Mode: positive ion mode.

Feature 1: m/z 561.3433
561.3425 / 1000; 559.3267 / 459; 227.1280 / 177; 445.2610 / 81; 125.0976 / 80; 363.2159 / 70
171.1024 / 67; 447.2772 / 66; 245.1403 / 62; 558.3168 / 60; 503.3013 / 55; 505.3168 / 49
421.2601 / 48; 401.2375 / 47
Unassigned. Elutes at 6.8 min.

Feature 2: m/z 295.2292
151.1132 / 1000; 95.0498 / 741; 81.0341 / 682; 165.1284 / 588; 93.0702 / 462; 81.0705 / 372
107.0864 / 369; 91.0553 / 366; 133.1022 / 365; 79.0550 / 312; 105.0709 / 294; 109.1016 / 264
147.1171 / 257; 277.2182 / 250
Neutral losses: H2O to 277.2182. Tentatively the lipid FA 18:3;O (C18H30O3, [M+H]+). Elutes at 7.4 min.

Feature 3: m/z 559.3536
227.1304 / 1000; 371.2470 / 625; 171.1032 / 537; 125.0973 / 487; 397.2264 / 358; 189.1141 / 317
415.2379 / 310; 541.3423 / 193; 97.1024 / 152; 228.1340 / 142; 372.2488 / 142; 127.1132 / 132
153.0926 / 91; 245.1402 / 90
Neutral losses: H2O to 541.3423. Ion formula probably C29H51O10+. Elutes at 7.6 min.

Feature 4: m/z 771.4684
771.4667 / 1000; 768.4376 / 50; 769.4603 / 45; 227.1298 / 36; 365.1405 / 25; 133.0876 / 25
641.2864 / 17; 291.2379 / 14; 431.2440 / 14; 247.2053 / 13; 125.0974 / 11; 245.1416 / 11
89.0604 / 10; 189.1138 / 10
Fragments with one fitting formula: 89.0604 C4H9O2+. Elutes at 7.4 min.

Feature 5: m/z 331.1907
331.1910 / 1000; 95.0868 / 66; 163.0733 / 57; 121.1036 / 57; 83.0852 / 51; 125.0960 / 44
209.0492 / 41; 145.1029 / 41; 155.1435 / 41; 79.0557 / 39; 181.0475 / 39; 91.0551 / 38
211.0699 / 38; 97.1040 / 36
Likely formula C18H28O4 ([M+Na]+, ion C18H28NaO4+). This scan alone may not settle the call. Elutes at 7.0 min.
Candidates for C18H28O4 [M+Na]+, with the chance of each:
0.15 5-O-Methylembelin, CCCCCCCCCCCC1=C(O)C(=O)C=C(OC)C1=O
0.85 none of these

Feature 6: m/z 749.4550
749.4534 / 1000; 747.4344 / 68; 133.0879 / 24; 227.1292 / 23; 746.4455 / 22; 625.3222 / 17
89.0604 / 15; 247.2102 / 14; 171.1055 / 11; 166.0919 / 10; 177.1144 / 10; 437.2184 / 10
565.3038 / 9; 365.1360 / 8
Fragments with one fitting formula: 89.0604 C4H9O2+. Elutes at 7.5 min.

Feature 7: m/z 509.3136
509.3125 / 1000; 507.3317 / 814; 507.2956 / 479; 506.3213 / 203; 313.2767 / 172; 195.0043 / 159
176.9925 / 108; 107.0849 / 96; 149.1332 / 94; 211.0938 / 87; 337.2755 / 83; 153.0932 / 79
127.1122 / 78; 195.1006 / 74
Fragments with one fitting formula: 149.1332 C11H17+. Elutes at 7.2 min.

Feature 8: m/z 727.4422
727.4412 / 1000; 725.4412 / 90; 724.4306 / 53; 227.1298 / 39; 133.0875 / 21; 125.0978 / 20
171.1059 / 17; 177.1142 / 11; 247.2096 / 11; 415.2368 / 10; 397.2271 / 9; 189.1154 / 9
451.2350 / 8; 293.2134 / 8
Unassigned. Elutes at 7.5 min.

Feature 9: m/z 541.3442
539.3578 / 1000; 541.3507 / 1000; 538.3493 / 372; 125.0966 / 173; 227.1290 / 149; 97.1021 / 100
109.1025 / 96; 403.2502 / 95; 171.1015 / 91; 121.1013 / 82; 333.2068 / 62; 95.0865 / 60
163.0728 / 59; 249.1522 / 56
Fragments with one fitting formula: 109.1025 C8H13+, 97.1021 C7H13+, 95.0865 C7H11+. Elutes at 7.6 min.

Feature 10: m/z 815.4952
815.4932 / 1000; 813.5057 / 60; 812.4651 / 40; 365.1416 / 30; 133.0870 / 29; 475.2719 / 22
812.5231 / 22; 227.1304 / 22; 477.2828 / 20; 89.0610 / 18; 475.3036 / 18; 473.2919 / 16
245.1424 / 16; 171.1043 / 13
Fragments with one fitting formula: 89.0610 C4H9O2+. Elutes at 7.4 min.

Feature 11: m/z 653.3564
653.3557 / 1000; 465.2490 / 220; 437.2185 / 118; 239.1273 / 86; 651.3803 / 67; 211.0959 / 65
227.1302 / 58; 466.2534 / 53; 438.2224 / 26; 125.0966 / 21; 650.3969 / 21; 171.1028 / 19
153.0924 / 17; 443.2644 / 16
Ion formula probably C32H54NaO12+. Elutes at 7.2 min.

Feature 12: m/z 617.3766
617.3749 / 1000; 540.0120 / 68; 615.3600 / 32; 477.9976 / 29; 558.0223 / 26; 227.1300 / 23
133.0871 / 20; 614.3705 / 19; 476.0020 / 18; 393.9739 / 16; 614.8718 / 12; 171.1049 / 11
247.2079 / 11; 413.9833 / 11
Unknown. Elutes at 7.5 min.

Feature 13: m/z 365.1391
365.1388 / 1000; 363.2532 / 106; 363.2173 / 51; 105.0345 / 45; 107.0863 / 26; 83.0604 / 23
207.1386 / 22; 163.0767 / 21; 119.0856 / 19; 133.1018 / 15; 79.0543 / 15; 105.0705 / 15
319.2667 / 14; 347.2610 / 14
Fragments with one fitting formula: 133.1018 C10H13+, 107.0863 C8H11+, 105.0705 C8H9+. Elutes at 7.2 min.

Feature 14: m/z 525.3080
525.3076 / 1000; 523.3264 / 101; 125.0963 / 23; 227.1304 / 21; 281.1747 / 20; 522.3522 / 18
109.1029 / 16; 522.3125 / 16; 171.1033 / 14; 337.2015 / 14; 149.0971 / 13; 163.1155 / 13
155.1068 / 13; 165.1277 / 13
Fragments with one fitting formula: 109.1029 C8H13+. Elutes at 7.3 min.

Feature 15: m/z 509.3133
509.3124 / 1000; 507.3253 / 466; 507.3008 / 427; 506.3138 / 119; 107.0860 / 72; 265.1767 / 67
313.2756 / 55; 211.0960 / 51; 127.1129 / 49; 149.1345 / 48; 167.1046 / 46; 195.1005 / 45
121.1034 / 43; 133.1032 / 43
Fragments with one fitting formula: 149.1345 C11H17+, 107.0860 C8H11+. Elutes at 7.1 min.

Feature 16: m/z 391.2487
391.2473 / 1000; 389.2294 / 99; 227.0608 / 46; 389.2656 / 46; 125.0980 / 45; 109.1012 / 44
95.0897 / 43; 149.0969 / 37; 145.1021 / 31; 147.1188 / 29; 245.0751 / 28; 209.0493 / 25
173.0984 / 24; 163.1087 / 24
Ion formula probably C21H36NaO5+. This scan alone may not settle the call. Elutes at 6.9 min.

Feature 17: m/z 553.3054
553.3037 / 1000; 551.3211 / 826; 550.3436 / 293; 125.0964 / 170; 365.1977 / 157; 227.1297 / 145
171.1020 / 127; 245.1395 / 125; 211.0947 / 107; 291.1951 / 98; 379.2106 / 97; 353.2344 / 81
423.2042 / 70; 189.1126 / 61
Unassigned. Elutes at 7.1 min.

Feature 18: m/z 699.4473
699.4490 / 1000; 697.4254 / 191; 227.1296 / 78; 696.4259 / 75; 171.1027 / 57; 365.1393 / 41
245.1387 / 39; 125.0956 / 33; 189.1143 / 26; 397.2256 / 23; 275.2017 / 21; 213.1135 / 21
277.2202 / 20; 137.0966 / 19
Unknown. Elutes at 7.2 min.

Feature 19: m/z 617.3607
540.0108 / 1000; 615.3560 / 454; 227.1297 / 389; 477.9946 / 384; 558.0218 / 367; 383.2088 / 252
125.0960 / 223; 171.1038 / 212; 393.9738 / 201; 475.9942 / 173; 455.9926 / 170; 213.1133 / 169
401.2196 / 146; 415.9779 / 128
Ion formula probably C31H53O12+. Much of the strong signal is not assigned to this ion. Elutes at 7.1 min.

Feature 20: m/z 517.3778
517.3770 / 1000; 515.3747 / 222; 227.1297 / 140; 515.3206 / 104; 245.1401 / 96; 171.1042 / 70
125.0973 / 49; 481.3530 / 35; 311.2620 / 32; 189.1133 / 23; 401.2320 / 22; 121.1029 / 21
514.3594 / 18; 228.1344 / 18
Neutral losses: 2 H2O to 481.3530. Fragments with one fitting formula: 121.1029 C9H13+. Elutes at 7.6 min.

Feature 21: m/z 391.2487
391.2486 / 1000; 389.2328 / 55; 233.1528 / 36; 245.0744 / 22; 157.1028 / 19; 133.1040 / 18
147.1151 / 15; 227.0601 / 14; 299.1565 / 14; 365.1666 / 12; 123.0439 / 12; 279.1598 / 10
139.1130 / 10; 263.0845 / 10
Ion formula probably C21H36NaO5+. This scan alone may not settle the call. Elutes at 7.0 min.
Candidates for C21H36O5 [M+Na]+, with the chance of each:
0.24 Beta-Cortol, CC12CCC(O)CC1CCC1C2C(O)CC2(C)C1CCC2(O)C(O)CO
0.76 none of these

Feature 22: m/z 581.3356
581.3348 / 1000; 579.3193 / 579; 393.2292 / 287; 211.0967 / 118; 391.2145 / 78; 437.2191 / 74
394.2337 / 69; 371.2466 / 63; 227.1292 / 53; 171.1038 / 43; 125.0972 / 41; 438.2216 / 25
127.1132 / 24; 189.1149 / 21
Ion formula C29H50NaO10+; adduct and structure open. Elutes at 7.6 min.

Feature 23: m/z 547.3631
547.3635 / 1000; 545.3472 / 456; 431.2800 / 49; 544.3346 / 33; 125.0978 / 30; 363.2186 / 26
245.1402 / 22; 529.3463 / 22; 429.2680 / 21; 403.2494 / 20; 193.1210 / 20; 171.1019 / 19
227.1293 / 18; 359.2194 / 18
Ion formula probably C30H52NaO7+. This scan alone may not settle the call. Elutes at 6.8 min.

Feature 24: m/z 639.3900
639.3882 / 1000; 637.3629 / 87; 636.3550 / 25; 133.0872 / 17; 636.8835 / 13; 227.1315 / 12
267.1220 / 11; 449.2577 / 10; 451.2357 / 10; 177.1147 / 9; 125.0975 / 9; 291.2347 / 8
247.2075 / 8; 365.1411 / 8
Unassigned. Elutes at 7.5 min.

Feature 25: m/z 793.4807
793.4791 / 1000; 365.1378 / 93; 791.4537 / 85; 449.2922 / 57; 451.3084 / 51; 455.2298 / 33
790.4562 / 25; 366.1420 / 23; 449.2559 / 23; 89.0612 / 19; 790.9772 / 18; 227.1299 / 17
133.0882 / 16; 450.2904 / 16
Fragments with one fitting formula: 89.0612 C4H9O2+. Elutes at 7.4 min.

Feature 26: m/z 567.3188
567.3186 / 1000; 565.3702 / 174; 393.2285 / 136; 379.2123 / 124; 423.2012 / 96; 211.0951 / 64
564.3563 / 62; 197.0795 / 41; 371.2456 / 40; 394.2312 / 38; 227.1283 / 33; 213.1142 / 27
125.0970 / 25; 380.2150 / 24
Ion formula probably C28H48NaO10+. Elutes at 7.4 min.

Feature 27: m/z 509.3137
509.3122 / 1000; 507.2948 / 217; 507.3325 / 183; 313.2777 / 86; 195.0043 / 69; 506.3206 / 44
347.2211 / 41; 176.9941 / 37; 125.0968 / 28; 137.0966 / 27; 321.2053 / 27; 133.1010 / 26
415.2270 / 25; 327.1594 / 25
Unknown. Elutes at 7.2 min.

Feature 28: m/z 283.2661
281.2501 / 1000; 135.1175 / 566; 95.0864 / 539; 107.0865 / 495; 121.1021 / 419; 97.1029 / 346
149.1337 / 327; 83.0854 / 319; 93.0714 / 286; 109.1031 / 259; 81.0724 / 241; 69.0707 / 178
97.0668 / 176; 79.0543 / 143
Ion formula probably C18H35O2+. Elutes at 7.6 min.

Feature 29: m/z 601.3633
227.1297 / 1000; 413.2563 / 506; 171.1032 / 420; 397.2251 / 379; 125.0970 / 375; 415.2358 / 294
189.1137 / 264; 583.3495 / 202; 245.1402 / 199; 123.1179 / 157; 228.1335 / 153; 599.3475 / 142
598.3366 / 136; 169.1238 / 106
Neutral losses: H2O to 583.3495. Fragments with one fitting formula: 123.1179 C9H15+. Ranked ion formulas (unconfirmed): C31H53O11+ (score 0.77, explains 96%); C32H49N4O7+ (score 0.14, explains 97%). If right, neutral C31H52O11, [M+H]+. Elutes at 6.8 min.

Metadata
Sample origin: Homo sapiens
Instrument: maXis
Preparation in this study: C18 reversed-phase UPLC coupled to a Bruker Daltonics maXis Impact QTOF mass spectrometer for untargeted metabolomics.
Method: C18 RP-UPLC, Bruker maXis Impact
Dataset: ONR Fecal match - ONR Plasma match
Tags: human feces, human plasma
